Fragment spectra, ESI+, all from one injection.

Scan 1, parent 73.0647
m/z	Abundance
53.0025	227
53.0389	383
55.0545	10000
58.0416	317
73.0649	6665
Ion C4H9O+, likely [M+H]+ of C4H8O; structure open. Class: Organooxygen compounds. (p = 0.95). RT = 12.2 min.
Assigned peaks: 55.0545 = C4H7+ (loss of H2O) | 73.0649 = precursor
Ranked candidates for C4H8O [M+H]+: 0.47 Butanone, CCC(C)=O | 0.11 2-methylpropanal, CC(C)C=O | 0.42 something else

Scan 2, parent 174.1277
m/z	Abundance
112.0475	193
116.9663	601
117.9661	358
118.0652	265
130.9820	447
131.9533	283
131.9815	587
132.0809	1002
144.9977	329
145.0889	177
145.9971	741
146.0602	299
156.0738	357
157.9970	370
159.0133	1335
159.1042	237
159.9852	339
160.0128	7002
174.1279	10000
Ion formula probably C12H16N+. Another ion of the same compound would help confirm this. RT = 12.2 min

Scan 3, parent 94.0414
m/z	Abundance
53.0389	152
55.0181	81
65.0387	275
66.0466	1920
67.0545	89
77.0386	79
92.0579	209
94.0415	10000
Neutral losses: CO to 66.0466. By mass alone: 65.0387 C5H5+, 53.0389 C4H5+. RT = 12.2 min

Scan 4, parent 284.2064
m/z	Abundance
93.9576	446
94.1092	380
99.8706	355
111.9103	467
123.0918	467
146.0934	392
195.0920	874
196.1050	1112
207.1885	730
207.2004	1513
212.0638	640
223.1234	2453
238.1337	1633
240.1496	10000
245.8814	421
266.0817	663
Composition C12H30NO6+; not identified further. A better scan would help confirm this. RT = 12.2 min

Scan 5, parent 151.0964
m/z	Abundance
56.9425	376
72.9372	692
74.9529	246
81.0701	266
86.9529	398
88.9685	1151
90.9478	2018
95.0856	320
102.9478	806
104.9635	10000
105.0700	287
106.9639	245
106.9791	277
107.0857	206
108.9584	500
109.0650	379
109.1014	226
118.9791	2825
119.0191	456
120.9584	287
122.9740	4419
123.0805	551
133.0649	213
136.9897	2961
Ion C6H15O4+, likely [M+H]+ of C6H14O4; structure open. Some main peaks are unassigned, so the spectrum may be mixed. RT = 12.2 min

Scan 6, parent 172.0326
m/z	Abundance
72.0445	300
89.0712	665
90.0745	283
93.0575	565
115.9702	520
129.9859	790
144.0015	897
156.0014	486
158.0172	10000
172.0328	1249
Reads as metal adduct ion. (p = 0.56). RT = 12.3 min

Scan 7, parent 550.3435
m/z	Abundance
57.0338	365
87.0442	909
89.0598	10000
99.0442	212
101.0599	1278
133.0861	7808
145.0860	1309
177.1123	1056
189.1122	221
[M+NH4]+ of C23H48O13; a weak lead is OCCOCCOCCOCC(COCCOCCO)(COCCOCCO)COCCOCCO or something close to it. (p = 0.52). RT = 12.2 min.
Assigned peaks: 87.0442 = C4H7O2+ | 89.0598 = C4H9O2+ | 101.0599 = C5H9O2+ | 133.0861 = C6H13O3+ | 145.0860 = C7H13O3+ | 177.1123 = C8H17O4+

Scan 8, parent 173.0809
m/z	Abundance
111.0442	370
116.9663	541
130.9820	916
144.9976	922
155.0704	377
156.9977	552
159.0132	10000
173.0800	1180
Ion formula probably C8H13O4+. Possibly formed in the source. Some main peaks are unassigned, so the spectrum may be mixed. RT = 12.2 min

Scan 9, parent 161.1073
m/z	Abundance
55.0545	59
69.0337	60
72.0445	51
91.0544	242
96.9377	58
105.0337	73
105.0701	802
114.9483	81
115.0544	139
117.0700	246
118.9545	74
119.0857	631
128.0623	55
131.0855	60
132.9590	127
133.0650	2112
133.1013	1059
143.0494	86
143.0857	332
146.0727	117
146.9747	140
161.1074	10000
Composition C10H13N2+; not identified further. RT = 12.3 min

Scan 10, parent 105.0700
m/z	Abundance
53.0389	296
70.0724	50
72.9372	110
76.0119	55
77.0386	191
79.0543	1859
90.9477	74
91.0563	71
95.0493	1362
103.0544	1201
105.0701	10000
Composition C8H9+; not identified further. Possibly formed in the source. RT = 12.2 min

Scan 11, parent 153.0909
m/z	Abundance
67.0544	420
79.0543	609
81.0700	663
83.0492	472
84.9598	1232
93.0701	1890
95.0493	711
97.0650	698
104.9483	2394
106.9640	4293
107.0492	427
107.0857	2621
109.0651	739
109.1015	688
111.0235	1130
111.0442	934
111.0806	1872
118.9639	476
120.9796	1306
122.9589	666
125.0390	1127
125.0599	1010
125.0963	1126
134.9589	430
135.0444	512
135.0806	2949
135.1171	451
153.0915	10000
Composition C9H13O2+; not identified further. (p = 0.96). RT = 12.2 min.
Assigned peaks: 67.0544 = C5H7+ (loss of C4H6O2) | 79.0543 = C6H7+ (loss of C3H6O2) | 81.0700 = C6H9+ (loss of C3H4O2) | 83.0492 = C5H7O+ (loss of C4H6O) | 93.0701 = C7H9+ (loss of C2H4O2) | 95.0493 = C6H7O+ (loss of C3H6O) | 97.0650 = C6H9O+ (loss of C3H4O) | 107.0492 = C7H7O+ (loss of C2H6O) | 107.0857 = C8H11+ (loss of CH2O2) | 109.0651 = C7H9O+ (loss of C2H4O) | 109.1015 = C8H13+ (loss of CO2) | 111.0442 = C6H7O2+ (loss of C3H6) | 111.0806 = C7H11O+ (loss of C2H2O) | 125.0599 = C7H9O2+ (loss of C2H4) | 125.0963 = C8H13O+ (loss of CO) | 135.0806 = C9H11O+ (loss of H2O) | 153.0915 = precursor

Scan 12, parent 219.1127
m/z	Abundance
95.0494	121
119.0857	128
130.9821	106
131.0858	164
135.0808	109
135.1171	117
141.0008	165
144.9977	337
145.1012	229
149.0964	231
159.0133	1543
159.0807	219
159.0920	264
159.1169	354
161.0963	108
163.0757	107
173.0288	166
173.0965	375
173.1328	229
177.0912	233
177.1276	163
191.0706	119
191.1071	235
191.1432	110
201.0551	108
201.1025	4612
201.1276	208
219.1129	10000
Ion C12H15N2O2+, likely [M+H]+ of C12H14N2O2; structure open. Class: Benzimidazoles. (p = 0.87). RT = 12.3 min.
Assigned peaks: 145.1012 = C11H13+ (loss of CH2N2O2) | 149.0964 = C10H13O+ (loss of C2H2N2O) | 159.0807 = C11H11O+ (loss of CH4N2O) | 159.0920 = C10H11N2+ (loss of C2H4O2) | 177.0912 = C11H13O2+ (loss of CH2N2) | 201.1025 = C12H13N2O+ (loss of H2O) | 219.1129 = precursor
Ranked candidates for C12H14N2O2 [M+H]+: 0.17 3-(5,6-dimethyl-1H-benzimidazol-2-yl)propanoic acid, Cc1cc2nc(CCC(=O)O)[nH]c2cc1C | 0.03 4-(1-methylbenzimidazol-2-yl)butanoic acid, Cn1c(CCCC(=O)O)nc2ccccc21 | 0.80 something else

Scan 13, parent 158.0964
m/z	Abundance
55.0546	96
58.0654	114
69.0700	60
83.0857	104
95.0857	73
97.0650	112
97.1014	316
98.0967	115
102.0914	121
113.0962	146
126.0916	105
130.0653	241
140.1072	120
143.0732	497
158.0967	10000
Composition C11H12N+; not identified further. Possibly formed in the source. RT = 12.1 min

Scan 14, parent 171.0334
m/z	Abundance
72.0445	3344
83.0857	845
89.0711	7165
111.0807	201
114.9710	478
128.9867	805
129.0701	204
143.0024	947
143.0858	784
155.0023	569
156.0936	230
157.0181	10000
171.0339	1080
Reads as calcium adduct ion (CaC7H10NNa+). (p = 0.72). RT = 12.2 min

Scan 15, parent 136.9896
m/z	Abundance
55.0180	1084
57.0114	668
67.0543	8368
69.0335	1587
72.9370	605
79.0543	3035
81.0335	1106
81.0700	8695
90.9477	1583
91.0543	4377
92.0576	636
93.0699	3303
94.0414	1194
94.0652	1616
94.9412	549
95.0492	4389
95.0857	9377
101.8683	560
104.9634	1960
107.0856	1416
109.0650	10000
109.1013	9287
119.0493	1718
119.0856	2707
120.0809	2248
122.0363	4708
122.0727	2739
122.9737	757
Reads as iron adduct ion (FeC2H9O3+). A better scan would help confirm this. (p = 0.95). RT = 12.2 min

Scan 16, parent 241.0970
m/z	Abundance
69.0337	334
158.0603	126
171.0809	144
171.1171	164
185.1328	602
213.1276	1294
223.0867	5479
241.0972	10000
Likely O=C(O)CCc1nccc2c1[nH]c1ccccc12 or a close isomer (C14H12N2O2, [M+H]+). Class: Harmala alkaloids. (p = 0.70). RT = 12.2 min.
Assigned peaks: 69.0337 = C4H5O+ | 223.0867 = C14H11N2O+ (loss of H2O) | 241.0972 = precursor
Ranked candidates for C14H12N2O2 [M+H]+: 0.37 O=C(O)CCc1nccc2c1[nH]c1ccccc12 | 0.04 3-(1H-perimidin-2-yl)propanoic acid, O=C(O)CCC1=Nc2cccc3cccc(c23)N1 | 0.03 [9-(hydroxymethyl)-1,10-phenanthrolin-2-yl]methanol, OCc1ccc2ccc3ccc(CO)nc3c2n1 | 0.03 1,6-phenazinedimethanol, OCc1cccc2nc3c(CO)cccc3nc12 | 0.53 something else

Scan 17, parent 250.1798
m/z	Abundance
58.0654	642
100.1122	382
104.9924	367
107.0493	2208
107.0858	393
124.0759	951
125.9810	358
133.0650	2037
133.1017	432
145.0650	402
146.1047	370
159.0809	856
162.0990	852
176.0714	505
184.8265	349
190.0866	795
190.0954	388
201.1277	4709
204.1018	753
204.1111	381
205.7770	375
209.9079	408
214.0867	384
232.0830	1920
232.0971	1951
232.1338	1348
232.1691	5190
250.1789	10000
Neutral losses: H2O to 232.1691. Tentative formulas, best first: C15H24NO2+ 0.93. If right, neutral C15H23NO2, [M+H]+. Assuming C15H24NO2+: fragment formulas: 232.1691 C15H22NO+, 201.1277 C14H17O+, 133.1017 C10H13+, 133.0650 C9H9O+, 124.0759 C7H10NO+, 107.0858 C8H11+, 107.0493 C7H7O+, 100.1122 C6H14N+, 58.0654 C3H8N+. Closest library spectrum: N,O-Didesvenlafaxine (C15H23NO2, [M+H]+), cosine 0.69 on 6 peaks; too weak to name it. RT = 12.2 min

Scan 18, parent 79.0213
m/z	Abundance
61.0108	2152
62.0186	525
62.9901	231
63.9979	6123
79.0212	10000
Dimethyl sulfoxide, C[S+](C)[O-]; C2H6OS, [M+H]+. No standard was run. (p = 0.90). RT = 12.2 min.
Assigned peaks: 61.0108 = C2H5S+ (loss of H2O) | 79.0212 = precursor
Ranked candidates for C2H6OS [M+H]+: 0.90 Dimethyl sulfoxide, C[S+](C)[O-] | 0.10 something else

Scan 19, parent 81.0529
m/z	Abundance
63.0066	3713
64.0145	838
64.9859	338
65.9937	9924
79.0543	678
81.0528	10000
Ion formula probably C5H6N+. The selected precursor is its M+1 isotope peak. RT = 12.1 min

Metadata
Mass spectrometer: Q Exactive HF
Run details: setting: river, Luxembourg monitoring; extract: solid-phase extraction (HLB disk), acetonitrile/water 10:90; method: LC-HRMS Q Exactive HF, positive mode; material: river surface water
Title: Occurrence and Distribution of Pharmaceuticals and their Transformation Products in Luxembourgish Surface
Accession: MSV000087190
